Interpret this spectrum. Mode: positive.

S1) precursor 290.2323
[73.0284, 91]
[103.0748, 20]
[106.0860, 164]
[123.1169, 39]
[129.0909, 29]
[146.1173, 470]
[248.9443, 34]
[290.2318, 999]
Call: Main product ions: 146.1173 C7H16NO2+, 123.1169 C9H15+, 106.0860 C4H12NO2+, 73.0284 C3H5O2+. Ion formula probably C15H32NO4+. Estimated probability 0.72. tR 3.9 min.
Chance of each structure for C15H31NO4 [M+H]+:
CC1(C)CC(OCCO)CC(C)(C)N1CCOCCO 0.42
not listed 0.58

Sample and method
Species named by the depositors: Mus musculus
MS platform: Q Exactive HF
Title: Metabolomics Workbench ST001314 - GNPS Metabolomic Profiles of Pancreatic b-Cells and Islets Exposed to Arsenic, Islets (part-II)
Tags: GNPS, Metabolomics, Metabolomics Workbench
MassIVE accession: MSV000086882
